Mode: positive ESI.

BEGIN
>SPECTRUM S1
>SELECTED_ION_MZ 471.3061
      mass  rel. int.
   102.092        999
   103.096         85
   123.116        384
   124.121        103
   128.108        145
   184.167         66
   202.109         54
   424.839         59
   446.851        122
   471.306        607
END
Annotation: C24H43N2O7+; most likely C24H42N2O7 as [M+H]+. No structure assigned. RT = 4.6 min.
Annotated peaks: 471.306: C24H43N2O7+ precursor; 128.108: C7H14NO+; 123.116: C9H15+; 102.092: C5H12NO+

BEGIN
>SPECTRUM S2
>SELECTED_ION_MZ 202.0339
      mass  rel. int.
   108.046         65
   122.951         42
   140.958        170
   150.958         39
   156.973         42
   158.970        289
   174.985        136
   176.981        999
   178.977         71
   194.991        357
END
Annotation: Likely inorganic or metal-containing ion. RT = 3.8 min

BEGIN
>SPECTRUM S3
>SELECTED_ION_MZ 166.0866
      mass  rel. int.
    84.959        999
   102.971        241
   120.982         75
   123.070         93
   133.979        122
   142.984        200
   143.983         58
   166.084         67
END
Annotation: Ion formula probably C9H12NO2+. A better scan would help confirm this. Some main peaks are unassigned, so the spectrum may be mixed. RT = 4.2 min

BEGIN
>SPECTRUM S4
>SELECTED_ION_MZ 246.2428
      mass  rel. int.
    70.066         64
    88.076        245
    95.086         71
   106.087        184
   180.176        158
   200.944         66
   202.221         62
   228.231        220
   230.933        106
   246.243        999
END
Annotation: The ion is C14H32NO2+. A better scan would help confirm this. RT = 4.5 min.
Annotated peaks: 246.243: C14H32NO2+ precursor; 228.231: C14H30NO+ loss of H2O; 95.086: C7H11+

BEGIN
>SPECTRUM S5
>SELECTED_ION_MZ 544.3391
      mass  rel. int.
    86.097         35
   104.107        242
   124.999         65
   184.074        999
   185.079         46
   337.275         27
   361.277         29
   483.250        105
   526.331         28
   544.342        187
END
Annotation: Likely the lipid LPC 20:4 (C28H50NO7P, [M+H]+). RT = 6.2 min.
Annotated peaks: 544.342: C28H51NO7P+ precursor; 184.074: C5H15NO4P+; 124.999: C2H6O4P+; 104.107: C5H14NO+

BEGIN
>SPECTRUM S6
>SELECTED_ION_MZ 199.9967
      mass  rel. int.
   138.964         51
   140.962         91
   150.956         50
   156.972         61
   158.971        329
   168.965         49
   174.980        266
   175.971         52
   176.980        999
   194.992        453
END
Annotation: Likely inorganic or metal-containing ion. RT = 5.9 min

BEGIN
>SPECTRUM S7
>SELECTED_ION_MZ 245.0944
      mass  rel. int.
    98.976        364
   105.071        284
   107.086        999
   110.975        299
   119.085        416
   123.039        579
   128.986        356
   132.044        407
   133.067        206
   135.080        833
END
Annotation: By mass alone: 119.085 C9H11+, 107.086 C8H11+, 105.071 C8H9+. No confident formula. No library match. RT = 5.7 min

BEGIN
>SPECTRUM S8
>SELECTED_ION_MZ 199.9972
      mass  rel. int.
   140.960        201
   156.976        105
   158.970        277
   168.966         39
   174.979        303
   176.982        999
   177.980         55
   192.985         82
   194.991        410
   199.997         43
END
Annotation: Likely inorganic or metal-containing ion. RT = 5.3 min

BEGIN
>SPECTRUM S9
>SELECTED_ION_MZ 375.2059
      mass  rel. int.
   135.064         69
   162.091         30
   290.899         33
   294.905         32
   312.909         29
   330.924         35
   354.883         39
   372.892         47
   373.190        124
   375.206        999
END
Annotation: Ion formula probably C24H27N2O2+. A better scan would help confirm this. RT = 4.7 min

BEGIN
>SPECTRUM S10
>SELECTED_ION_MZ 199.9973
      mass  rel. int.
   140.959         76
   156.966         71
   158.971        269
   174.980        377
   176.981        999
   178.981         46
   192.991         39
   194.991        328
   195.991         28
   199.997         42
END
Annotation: Likely inorganic or metal-containing ion. RT = 4.8 min

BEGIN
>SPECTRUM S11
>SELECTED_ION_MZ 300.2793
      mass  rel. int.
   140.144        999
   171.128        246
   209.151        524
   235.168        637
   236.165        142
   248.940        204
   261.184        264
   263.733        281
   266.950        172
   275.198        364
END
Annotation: No confident formula. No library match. RT = 4.0 min

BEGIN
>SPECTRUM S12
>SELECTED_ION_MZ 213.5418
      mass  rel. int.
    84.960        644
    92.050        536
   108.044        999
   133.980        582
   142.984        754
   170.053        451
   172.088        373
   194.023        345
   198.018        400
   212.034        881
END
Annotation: No confident formula. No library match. RT = 3.8 min

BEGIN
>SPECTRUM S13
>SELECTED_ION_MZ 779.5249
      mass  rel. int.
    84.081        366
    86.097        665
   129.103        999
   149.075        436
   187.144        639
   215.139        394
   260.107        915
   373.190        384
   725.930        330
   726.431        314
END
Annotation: By mass alone: 129.103 C6H13N2O+, 86.097 C5H12N+, 84.081 C5H10N+. Possible markers: 86.097 (leucine or isoleucine immonium), 84.081 (lysine or pipecolate immonium). No confident formula. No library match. RT = 3.9 min

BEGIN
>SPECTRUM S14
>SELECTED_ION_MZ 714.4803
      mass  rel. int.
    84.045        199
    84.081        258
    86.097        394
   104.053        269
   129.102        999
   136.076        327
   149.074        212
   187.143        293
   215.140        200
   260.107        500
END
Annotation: By mass alone: 86.097 C5H12N+, 84.081 C5H10N+, 84.045 C4H6NO+. Possible markers: 86.097 (leucine or isoleucine immonium), 84.081 (lysine or pipecolate immonium), 84.045 (glutamate or glutamine fragment). No confident formula. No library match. RT = 3.9 min

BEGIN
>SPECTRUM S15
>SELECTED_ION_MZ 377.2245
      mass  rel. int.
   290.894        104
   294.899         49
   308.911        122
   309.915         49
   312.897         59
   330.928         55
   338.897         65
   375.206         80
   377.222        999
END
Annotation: Ion formula probably C24H29N2O2+. A better scan would help confirm this. RT = 5.0 min

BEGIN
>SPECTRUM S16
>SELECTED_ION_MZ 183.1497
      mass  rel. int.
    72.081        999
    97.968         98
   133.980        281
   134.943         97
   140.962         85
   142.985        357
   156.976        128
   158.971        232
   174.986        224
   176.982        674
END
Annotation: Ion formula probably C10H19N2O+. Some main peaks are unassigned, so the spectrum may be mixed. RT = 3.6 min

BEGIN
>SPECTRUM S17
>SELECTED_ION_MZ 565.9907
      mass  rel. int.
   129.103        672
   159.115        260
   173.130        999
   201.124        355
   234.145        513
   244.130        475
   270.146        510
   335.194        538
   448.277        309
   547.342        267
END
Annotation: By mass alone: 129.103 C6H13N2O+. No confident formula. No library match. RT = 4.1 min

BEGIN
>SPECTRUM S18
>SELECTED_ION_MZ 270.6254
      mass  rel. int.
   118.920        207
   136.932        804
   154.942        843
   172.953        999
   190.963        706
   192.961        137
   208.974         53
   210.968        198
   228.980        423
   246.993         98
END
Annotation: Likely inorganic or metal-containing ion. RT = 6.2 min

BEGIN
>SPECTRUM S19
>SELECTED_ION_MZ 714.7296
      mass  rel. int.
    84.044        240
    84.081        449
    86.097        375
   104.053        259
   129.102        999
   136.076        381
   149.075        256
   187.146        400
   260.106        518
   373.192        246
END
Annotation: By mass alone: 86.097 C5H12N+, 84.081 C5H10N+, 84.044 C4H6NO+. Possible markers: 86.097 (leucine or isoleucine immonium), 84.081 (lysine or pipecolate immonium), 84.044 (glutamate or glutamine fragment). No confident formula. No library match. RT = 3.9 min

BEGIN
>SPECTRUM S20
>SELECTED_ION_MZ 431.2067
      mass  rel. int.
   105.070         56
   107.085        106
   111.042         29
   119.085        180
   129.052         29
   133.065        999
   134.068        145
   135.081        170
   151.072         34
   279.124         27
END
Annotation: Ion formula probably C24H31O7+. RT = 5.7 min.
Annotated peaks: 135.081: C9H11O+; 133.065: C9H9O+; 119.085: C9H11+; 107.085: C8H11+; 105.070: C8H9+

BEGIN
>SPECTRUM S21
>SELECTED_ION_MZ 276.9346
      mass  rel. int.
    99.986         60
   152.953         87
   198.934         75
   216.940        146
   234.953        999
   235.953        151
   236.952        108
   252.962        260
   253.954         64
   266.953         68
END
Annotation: Likely inorganic or metal-containing ion. RT = 4.7 min

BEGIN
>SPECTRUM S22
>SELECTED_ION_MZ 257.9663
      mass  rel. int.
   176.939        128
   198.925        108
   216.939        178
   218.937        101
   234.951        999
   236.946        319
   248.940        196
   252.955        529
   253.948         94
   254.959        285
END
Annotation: Likely inorganic or metal-containing ion. RT = 3.6 min

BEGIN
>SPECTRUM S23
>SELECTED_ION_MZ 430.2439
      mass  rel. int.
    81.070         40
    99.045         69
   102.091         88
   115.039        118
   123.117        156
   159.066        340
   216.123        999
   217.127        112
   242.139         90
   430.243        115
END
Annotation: [M+H]+ of C21H35NO8, probably COC(=O)CCC(=O)OCCN1C(C)(C)CC(OC(=O)CCC(=O)OC)CC1(C)C. RT = 3.4 min.
Annotated peaks: 430.243: C21H36NO8+ precursor; 242.139: C12H20NO4+; 216.123: C10H18NO4+; 159.066: C7H11O4+ (piece *CCOC(=O)CCC(=O)OC); 123.117: C9H15+; 115.039: C5H7O3+ (piece *C(=O)CCC(=O)OC); 102.091: C5H12NO+; 99.045: C5H7O2+; 81.070: C6H9+
Chance of each structure for C21H35NO8 [M+H]+: COC(=O)CCC(=O)OCCN1C(C)(C)CC(OC(=O)CCC(=O)OC)CC1(C)C (78%); other (22%)

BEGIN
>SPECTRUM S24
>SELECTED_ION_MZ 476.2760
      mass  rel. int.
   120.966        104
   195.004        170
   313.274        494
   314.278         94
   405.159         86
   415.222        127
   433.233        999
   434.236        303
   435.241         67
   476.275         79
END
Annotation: Likely the lipid LPE 16:0 (C21H44NO7P, [M+Na]+). A better scan would help confirm this. RT = 6.4 min.
Annotated peaks: 476.275: C21H44NNaO7P+ precursor; 433.233: C19H39NaO7P+ loss of C2H5N; 415.222: C19H37NaO6P+ loss of C2H7NO; 313.274: C19H37O3+; 195.004: C3H9NaO6P+

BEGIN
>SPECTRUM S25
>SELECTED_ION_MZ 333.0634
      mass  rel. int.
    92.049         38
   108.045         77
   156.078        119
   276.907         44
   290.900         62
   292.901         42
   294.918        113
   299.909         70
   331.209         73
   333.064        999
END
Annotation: The ion is C12H14N4NaO4S+. A better scan would help confirm this. RT = 3.8 min

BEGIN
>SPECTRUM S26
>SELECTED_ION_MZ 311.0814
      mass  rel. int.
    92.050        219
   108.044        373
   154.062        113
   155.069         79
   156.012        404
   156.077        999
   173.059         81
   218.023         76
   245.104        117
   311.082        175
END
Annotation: [M+H]+ of C12H14N4O4S, probably Sulfadimethoxine, COc1cc(NS(=O)(=O)c2ccc(N)cc2)nc(OC)n1. RT = 3.8 min.
Annotated peaks: 311.082: C12H15N4O4S+ precursor; 245.104: C12H13N4O2+ loss of H2O2S; 218.023: C6H8N3O4S+ (piece *S(=O)(=O)Nc1cc(OC)nc(OC)n1); 156.077: C6H10N3O2+ (piece *Nc1cc(OC)nc(OC)n1); 156.012: C6H6NO2S+ (piece *S(=O)(=O)c1ccc(N)cc1); 154.062: C6H8N3O2+ (piece *Nc1cc(OC)nc(OC)n1); 108.044: C6H6NO+; 92.050: C6H6N+ (piece *c1ccc(N)cc1)
Chance of each structure for C12H14N4O4S [M+H]+: Sulfadimethoxine, COc1cc(NS(=O)(=O)c2ccc(N)cc2)nc(OC)n1 (79%); sulphamoprine, COc1cc(OC)nc(NS(=O)(=O)c2ccc(N)cc2)n1 (9%); Sulfadoxine, COc1ncnc(NS(=O)(=O)c2ccc(N)cc2)c1OC (5%); other (7%)

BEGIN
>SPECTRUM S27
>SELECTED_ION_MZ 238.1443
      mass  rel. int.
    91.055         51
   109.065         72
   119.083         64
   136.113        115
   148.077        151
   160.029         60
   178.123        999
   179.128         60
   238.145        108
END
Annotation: C13H20NO3+; most likely C13H19NO3 as [M+H]+. No structure assigned. RT = 4.9 min.
Annotated peaks: 238.145: C13H20NO3+ precursor; 178.123: C11H16NO+ loss of C2H4O2; 148.077: C9H10NO+ loss of C4H10O2; 136.113: C9H14N+; 109.065: C7H9O+; 91.055: C7H7+

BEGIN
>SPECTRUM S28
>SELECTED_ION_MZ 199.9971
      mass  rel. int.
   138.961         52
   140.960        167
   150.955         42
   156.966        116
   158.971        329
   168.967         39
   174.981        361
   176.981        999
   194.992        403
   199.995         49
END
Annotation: Likely inorganic or metal-containing ion. RT = 3.9 min

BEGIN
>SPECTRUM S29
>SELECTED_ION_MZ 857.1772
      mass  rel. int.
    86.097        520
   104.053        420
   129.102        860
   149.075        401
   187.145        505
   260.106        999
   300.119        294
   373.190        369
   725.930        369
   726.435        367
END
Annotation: By mass alone: 86.097 C5H12N+. Possible markers: 86.097 (leucine or isoleucine immonium). No confident formula. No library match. RT = 3.9 min

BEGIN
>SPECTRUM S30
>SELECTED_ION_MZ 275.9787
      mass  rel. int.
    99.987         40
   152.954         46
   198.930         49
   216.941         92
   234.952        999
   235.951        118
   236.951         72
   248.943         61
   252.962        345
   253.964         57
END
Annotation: Likely inorganic or metal-containing ion. RT = 4.0 min

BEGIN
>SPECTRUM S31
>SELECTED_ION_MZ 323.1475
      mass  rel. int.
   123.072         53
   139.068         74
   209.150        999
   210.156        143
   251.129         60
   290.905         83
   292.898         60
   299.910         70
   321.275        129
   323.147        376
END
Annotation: Ion formula probably C15H24NaO6+. A better scan would help confirm this. RT = 5.4 min.
Annotated peaks: 323.147: C15H24NaO6+ precursor; 251.129: C14H19O4+ loss of CH5NaO2; 209.150: C11H22NaO2+

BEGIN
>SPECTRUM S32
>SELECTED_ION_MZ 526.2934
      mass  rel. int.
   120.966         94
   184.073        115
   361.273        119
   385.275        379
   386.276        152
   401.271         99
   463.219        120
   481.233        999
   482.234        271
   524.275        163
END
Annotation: The ion is C27H45NO7P+. Likely class: Glycerophospholipids. A better scan would help confirm this. RT = 6.2 min.
Annotated peaks: 482.234: C24H37NO7P+ loss of C3H8; 481.233: C25H38O7P+ loss of C2H7N; 401.271: C25H37O4+; 385.275: C25H37O3+; 361.273: C23H37O3+; 184.073: C5H15NO4P+

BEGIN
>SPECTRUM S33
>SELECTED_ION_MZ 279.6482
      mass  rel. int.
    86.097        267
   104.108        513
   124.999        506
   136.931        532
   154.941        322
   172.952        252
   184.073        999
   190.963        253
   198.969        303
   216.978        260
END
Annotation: No confident formula. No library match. RT = 6.2 min

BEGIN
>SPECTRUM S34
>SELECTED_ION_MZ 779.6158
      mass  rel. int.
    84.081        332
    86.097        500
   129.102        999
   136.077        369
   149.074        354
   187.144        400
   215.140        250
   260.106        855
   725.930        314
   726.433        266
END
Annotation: By mass alone: 136.077 C8H10NO+, 86.097 C5H12N+, 84.081 C5H10N+. Possible markers: 136.077 (tyrosine immonium), 86.097 (leucine or isoleucine immonium), 84.081 (lysine or pipecolate immonium). No confident formula. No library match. RT = 3.9 min

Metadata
Species: Mus musculus
MS platform: impact
Preparation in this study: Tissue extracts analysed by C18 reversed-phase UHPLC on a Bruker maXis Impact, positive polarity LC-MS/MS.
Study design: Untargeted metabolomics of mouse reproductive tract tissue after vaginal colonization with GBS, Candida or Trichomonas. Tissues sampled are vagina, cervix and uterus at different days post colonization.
This injection: treatment: Candida colonization; material: vagina; method: C18 RP-UHPLC positive maXis Impact
Accession: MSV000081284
